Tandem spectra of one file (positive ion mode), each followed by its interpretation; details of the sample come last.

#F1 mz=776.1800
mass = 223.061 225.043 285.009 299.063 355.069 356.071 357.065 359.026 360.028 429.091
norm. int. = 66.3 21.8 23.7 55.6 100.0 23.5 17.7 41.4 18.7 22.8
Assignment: Reads as siloxane background ion. Retention time: 13.3 min.

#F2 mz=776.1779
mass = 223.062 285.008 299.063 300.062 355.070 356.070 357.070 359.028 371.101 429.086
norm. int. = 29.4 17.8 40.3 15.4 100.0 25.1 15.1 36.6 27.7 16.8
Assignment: Reads as siloxane background ion. Retention time: 12.7 min.

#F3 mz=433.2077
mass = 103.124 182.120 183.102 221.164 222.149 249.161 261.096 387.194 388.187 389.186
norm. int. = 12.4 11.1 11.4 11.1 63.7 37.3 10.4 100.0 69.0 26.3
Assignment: Losses from the precursor: CH3NO to 388.187. By mass alone: 103.124 C5H15N2+. Formula: undetermined. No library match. Retention time: 8.0 min.

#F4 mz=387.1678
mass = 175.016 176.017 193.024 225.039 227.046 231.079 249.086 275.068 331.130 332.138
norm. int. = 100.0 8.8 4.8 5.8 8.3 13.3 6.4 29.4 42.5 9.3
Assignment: Formula candidates: C17H28N2O6P+ (score 0.11, explains 100%). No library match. Retention time: 10.5 min.

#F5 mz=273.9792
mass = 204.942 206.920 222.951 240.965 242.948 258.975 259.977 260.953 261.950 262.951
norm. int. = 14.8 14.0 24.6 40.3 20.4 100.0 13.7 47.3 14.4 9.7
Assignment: Reads as inorganic or metal-containing ion. Retention time: 7.9 min.

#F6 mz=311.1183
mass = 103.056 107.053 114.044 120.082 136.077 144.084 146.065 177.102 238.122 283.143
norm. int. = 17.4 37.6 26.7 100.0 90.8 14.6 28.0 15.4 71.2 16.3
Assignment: Formula: undetermined. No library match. Retention time: 8.9 min.

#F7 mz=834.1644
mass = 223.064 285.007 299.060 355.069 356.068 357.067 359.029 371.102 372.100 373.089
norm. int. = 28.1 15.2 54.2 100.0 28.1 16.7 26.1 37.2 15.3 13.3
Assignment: Reads as siloxane background ion. Retention time: 12.6 min.

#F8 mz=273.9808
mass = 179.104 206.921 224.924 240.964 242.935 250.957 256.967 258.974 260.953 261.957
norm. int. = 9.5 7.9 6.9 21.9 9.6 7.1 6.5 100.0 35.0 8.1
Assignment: Reads as inorganic or metal-containing ion. Retention time: 3.6 min.

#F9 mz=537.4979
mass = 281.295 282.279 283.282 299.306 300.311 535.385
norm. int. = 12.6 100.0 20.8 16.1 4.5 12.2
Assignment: Formula candidates: C33H65N2O3+ (score 0.49, explains 51%). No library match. Retention time: 12.3 min.

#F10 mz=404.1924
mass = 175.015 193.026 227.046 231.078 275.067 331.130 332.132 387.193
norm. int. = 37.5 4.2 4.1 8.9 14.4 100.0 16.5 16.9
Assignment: Formula: undetermined. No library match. Retention time: 10.5 min.

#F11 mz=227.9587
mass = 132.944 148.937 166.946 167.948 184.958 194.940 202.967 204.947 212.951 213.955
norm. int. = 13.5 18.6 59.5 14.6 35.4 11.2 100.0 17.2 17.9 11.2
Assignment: Reads as inorganic or metal-containing ion. Retention time: 5.5 min.

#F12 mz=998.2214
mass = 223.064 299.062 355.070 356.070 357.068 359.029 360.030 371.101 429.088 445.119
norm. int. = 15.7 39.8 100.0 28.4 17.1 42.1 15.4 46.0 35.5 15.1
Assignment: Reads as siloxane background ion. Retention time: 13.2 min.

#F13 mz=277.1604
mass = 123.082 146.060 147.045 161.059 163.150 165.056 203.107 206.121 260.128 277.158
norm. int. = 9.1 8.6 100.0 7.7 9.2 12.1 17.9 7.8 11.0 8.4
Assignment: Ion formula probably C16H22NO3+. The selected precursor is its M+1 isotope peak. Retention time: 11.0 min.

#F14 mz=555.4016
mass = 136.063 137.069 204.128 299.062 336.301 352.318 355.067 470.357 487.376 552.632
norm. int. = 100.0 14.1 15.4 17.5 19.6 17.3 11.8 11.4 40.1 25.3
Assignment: Losses from the precursor: C8H13NO5 to 352.318. Formula candidates: C30H55N2O7+ (score 0.09, explains 85%). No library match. Retention time: 12.7 min.

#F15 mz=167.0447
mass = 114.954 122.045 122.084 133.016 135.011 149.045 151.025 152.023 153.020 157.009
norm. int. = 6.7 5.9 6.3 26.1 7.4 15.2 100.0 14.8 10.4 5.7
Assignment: Formula candidates: C7H7N2O3+ (score 0.72, explains 41%). If right, neutral C7H6N2O3, [M+H]+. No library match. Retention time: 7.9 min.

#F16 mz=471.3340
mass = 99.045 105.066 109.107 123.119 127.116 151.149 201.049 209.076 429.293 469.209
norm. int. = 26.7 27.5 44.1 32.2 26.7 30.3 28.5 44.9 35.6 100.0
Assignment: By mass alone: 151.149 C11H19+. Formula: undetermined. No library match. Retention time: 12.9 min.

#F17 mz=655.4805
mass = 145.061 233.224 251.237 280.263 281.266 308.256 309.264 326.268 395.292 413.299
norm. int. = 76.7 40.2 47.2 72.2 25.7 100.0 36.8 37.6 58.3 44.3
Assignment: Formula: undetermined. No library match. Retention time: 13.0 min.

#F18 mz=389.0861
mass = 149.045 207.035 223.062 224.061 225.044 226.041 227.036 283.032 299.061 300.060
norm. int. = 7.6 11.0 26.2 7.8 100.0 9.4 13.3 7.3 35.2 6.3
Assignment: Reads as siloxane background ion. Retention time: 11.2 min.

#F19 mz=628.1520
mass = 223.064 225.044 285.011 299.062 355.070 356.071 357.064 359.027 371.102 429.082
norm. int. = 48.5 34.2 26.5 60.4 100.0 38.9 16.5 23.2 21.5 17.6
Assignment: Reads as siloxane background ion. Retention time: 12.4 min.

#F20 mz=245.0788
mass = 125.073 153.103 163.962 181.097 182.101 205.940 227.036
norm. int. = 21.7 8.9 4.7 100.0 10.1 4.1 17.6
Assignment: Formula candidates: C7H18O7P+ (score 0.10, explains 34%). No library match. Retention time: 7.9 min.

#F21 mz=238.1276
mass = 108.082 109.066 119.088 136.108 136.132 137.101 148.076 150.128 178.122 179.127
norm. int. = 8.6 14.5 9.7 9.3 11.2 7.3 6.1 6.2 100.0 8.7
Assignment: By mass alone: 108.082 C7H10N+. Formula candidates: C9H20NO6+ (score 0.22, explains 50%). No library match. Retention time: 10.3 min.

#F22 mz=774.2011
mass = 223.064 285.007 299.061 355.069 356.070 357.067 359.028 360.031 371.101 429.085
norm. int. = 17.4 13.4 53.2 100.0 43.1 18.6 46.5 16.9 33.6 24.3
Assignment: Reads as siloxane background ion. Retention time: 12.9 min.

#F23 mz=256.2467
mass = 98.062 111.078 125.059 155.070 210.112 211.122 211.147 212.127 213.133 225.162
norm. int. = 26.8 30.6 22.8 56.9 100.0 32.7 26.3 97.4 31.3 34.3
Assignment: Formula: undetermined. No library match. Retention time: 12.7 min.

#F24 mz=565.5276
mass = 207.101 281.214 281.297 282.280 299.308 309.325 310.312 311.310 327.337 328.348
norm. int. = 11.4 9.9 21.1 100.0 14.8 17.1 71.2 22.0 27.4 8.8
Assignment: Formula candidates: C35H69N2O3+ (score 0.12, explains 73%). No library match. Retention time: 11.1 min.

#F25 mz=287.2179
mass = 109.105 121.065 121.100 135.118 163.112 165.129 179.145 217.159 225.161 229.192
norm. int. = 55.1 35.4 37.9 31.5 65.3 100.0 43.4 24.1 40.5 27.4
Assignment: Formula: undetermined. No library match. Retention time: 12.4 min.

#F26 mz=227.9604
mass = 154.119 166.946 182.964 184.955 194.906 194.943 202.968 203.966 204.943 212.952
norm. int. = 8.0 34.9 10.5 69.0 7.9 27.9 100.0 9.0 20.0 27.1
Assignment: Reads as inorganic or metal-containing ion. Retention time: 7.6 min.

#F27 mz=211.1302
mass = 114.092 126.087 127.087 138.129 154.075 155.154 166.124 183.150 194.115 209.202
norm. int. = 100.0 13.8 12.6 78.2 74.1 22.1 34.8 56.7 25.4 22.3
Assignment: Formula: undetermined. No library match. Retention time: 8.7 min.

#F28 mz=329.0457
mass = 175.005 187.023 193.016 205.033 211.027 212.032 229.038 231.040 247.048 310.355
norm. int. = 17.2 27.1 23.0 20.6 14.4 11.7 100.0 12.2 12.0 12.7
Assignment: Formula candidates: C12H13N2O7S+ (score 0.16, explains 84%). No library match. Retention time: 9.4 min.

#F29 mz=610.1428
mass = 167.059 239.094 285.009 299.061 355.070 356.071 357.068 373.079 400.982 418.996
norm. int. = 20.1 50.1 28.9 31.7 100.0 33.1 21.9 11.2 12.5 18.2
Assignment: Reads as siloxane background ion. Retention time: 11.8 min.

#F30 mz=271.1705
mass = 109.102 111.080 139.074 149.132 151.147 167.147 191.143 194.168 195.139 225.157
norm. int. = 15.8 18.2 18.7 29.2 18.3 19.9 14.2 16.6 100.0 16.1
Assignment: Formula candidates: C18H23O2+ (score 0.78, explains 62%). Assuming C18H23O2+: fragments: 195.139 C12H19O2+, 191.143 C13H19O+, 151.147 C11H19+, 149.132 C11H17+, 139.074 C8H11O2+, 111.080 C7H11O+, 109.102 C8H13+. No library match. Retention time: 10.3 min.

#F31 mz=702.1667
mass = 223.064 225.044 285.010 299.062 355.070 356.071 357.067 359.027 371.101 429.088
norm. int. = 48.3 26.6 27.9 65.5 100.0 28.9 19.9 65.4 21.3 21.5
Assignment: Reads as siloxane background ion. Retention time: 12.9 min.

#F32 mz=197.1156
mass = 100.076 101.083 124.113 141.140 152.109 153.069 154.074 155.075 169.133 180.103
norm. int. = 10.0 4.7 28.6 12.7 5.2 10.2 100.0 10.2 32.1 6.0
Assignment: By mass alone: 124.113 C8H14N+. Formula: undetermined. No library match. Retention time: 8.3 min.

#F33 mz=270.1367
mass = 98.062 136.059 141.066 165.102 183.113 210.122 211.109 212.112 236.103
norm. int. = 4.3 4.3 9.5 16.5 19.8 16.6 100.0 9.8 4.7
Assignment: Formula: undetermined. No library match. Retention time: 1.3 min.

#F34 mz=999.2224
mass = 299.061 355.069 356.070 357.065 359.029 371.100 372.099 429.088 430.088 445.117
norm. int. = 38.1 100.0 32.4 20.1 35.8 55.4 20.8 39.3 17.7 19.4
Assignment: Reads as siloxane background ion. Retention time: 13.2 min.

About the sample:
Species named by the depositors: Colostethus panamansis
Mass spectrometer: maXis
Setting: dorsal skin
Extract: ethyl acetate
Medium: R2A broth
Project: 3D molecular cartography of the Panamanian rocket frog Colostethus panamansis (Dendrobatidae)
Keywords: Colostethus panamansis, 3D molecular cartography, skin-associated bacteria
